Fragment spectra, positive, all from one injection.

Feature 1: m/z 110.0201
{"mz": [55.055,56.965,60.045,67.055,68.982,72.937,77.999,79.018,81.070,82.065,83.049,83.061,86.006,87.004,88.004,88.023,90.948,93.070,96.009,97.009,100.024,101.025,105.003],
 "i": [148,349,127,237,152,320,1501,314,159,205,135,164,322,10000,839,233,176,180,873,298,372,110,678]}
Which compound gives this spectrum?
Likely magnesium adduct ion: MgC2H4N3O+. A better scan would help confirm this. (p = 0.89). It comes off at 3.8 min.

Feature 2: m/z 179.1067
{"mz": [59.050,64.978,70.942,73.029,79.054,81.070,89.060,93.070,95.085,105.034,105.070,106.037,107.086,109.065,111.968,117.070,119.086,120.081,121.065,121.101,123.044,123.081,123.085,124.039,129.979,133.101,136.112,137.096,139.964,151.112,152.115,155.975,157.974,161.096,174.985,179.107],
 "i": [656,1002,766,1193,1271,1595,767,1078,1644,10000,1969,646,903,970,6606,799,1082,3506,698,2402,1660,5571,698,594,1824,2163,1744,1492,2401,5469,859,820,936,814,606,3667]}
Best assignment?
Precursor loses CO to 151.112, C2H2O to 137.096, CH2O2 to 133.101, C4H8 to 123.044. By mass alone: 133.101 C10H13+, 121.101 C9H13+, 120.081 C8H10N+, 105.070 C8H9+, 95.085 C7H11+, 81.070 C6H9+, 79.054 C6H7+, 73.029 C3H5O2+. Often a marker: 120.081 (phenylalanine immonium); isomers are possible. It comes off at 3.9 min.

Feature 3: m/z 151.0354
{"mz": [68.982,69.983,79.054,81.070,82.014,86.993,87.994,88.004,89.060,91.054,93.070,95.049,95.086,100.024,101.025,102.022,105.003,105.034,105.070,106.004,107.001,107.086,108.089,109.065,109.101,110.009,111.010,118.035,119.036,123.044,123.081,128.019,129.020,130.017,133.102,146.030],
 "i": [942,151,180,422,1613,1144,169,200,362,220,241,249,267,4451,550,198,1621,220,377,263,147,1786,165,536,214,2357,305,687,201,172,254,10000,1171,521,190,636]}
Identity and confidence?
Likely magnesium adduct ion: MgC5H7N2O2+. (p = 0.79). It comes off at 3.9 min.

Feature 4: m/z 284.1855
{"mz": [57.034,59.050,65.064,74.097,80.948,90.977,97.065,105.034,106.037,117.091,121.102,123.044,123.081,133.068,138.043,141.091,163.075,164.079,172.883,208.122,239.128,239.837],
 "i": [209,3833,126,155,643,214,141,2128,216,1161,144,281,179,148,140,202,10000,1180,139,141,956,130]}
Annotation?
Assigned ions: 239.128 C13H19O4+, 117.091 C6H13O2+, 105.034 C7H5O+, 59.050 C3H7O+. Ion formula probably C15H26NO4+. Much of the strong signal is not assigned to this ion. It comes off at 3.9 min.

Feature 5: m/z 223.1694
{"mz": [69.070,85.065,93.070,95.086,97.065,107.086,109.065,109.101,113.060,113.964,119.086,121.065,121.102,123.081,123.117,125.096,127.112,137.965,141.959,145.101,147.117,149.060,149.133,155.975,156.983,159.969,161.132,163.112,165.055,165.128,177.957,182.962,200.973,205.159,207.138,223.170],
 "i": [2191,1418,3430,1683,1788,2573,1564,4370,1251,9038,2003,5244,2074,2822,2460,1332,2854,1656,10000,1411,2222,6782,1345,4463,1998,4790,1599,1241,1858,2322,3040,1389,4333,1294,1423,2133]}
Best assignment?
Fragments: 127.112 C8H15O+, 123.081 C8H11O+, 121.065 C8H9O+, 109.101 C8H13+, 107.086 C8H11+, 93.070 C7H9+. Ion C14H23O2+, likely [M+H]+ of C14H22O2; structure open. (p = 0.92). It comes off at 3.9 min.

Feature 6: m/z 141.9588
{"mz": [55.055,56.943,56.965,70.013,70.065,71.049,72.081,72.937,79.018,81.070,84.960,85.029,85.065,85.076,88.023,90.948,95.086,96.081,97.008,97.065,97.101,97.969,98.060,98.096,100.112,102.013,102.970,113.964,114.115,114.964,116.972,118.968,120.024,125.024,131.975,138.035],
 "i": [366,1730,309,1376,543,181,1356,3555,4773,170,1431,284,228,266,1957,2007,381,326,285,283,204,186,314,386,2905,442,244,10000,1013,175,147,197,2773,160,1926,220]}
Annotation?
Likely iron adduct ion: FeC3H4NO2+. (p = 0.97). It comes off at 3.9 min.

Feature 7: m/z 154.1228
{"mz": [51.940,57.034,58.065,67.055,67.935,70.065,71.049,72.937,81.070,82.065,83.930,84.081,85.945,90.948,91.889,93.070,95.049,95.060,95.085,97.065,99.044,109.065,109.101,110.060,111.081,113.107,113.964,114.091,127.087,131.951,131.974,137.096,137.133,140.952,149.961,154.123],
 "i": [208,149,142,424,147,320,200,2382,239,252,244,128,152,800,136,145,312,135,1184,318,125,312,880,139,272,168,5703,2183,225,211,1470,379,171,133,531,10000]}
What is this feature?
Assigned ions: 114.091 C6H12NO+, 109.101 C8H13+, 95.085 C7H11+, 67.055 C5H7+. Ion formula probably C9H16NO+. It comes off at 4.0 min.

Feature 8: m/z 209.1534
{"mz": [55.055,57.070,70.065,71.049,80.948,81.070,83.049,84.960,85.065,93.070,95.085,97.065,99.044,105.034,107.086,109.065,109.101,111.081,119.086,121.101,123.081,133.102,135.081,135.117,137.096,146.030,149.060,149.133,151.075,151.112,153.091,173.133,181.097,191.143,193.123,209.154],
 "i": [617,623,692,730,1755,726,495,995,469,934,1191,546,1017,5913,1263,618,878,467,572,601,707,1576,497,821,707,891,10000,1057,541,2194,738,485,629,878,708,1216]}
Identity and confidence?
Assigned ions: 151.112 C10H15O+, 149.133 C11H17+, 133.102 C10H13+, 107.086 C8H11+, 105.034 C7H5O+, 95.085 C7H11+. Ion formula probably C13H21O2+. (p = 0.67). It comes off at 4.0 min.

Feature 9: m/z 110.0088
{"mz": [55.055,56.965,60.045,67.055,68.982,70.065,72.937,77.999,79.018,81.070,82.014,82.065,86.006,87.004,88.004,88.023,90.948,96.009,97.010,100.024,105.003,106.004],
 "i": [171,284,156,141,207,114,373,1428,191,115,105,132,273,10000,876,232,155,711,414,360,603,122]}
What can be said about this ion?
Likely magnesium adduct ion: MgC3H4NO2+. (p = 0.94). It comes off at 4.0 min.

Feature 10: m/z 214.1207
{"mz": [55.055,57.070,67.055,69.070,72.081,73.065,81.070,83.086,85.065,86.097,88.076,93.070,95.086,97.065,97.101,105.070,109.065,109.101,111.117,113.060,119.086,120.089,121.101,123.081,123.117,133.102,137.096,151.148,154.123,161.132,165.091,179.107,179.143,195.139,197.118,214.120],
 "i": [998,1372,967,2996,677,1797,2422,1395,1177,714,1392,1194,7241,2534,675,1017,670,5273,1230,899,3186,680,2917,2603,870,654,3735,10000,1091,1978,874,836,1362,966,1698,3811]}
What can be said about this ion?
The ion is C12H17NNaO+. This ion alone may not settle the call. (p = 0.91). It comes off at 4.0 min.

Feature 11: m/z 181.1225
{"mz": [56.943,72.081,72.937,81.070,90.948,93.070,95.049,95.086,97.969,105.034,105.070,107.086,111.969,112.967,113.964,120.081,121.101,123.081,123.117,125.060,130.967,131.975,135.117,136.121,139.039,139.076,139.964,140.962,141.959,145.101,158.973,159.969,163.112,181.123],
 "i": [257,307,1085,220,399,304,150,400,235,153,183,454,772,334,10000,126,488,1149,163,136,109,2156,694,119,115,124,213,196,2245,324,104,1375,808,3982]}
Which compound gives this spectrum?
Ion formula probably C11H17O2+. This ion alone may not settle the call. Much of the strong signal is not assigned to this ion. It comes off at 4.0 min.

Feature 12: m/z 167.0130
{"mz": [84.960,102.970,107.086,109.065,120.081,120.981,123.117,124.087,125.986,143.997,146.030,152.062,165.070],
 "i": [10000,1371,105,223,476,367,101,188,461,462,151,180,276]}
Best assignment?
Reads as inorganic or metal-containing ion. (p = 0.80). It comes off at 4.0 min.

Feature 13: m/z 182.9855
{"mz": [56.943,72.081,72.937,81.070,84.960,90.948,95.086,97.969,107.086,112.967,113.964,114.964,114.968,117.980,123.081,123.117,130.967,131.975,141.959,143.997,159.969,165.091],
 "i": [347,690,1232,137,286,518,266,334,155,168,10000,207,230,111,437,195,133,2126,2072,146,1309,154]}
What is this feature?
Reads as inorganic or metal-containing ion. (p = 0.80). It comes off at 4.0 min.

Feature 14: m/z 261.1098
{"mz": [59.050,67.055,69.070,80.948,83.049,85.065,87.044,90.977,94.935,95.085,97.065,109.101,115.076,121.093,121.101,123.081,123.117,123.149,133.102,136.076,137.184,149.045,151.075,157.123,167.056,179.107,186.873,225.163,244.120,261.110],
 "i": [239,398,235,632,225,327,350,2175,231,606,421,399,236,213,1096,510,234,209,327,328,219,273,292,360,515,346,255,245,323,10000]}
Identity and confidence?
Ion C13H18NaO4+, likely [M+Na]+ of C13H18O4; structure open. Likely class: Benzene and substituted derivatives. This ion alone may not settle the call. (p = 0.90). It comes off at 4.1 min.

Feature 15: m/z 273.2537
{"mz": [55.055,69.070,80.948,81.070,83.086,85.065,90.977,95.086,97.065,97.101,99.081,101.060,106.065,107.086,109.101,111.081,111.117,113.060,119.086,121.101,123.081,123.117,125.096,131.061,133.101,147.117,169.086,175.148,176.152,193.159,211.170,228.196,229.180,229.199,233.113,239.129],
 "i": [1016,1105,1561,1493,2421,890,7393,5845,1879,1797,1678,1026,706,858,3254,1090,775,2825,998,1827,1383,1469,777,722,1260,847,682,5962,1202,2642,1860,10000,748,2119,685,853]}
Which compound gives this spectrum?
Precursor loses C2H7N to 228.196. By mass alone: 123.117 C9H15+, 109.101 C8H13+, 97.101 C7H13+, 95.086 C7H11+, 83.086 C6H11+, 81.070 C6H9+, 69.070 C5H9+, 55.055 C4H7+. It comes off at 4.1 min.

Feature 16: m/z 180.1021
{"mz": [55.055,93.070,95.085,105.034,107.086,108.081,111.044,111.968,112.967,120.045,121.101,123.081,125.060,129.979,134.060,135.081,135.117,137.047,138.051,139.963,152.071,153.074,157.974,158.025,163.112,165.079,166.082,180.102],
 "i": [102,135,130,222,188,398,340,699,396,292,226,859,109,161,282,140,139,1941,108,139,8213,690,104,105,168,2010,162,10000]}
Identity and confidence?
Fragment formulas: 152.071 C8H10NO2+, 123.081 C8H11O+, 111.044 C6H7O2+, 108.081 C7H10N+. Tentatively ethyl 4-(methylamino)benzoate, CCOC(=O)c1ccc(NC)cc1 or a related isomer (C10H13NO2, [M+H]+). (p = 0.51). It comes off at 4.1 min.
Candidates for C10H13NO2 [M+H]+, with the chance of each: ethyl 4-(methylamino)benzoate, CCOC(=O)c1ccc(NC)cc1 (35%); something else (65%)

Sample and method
Sample metadata: a blank or control run
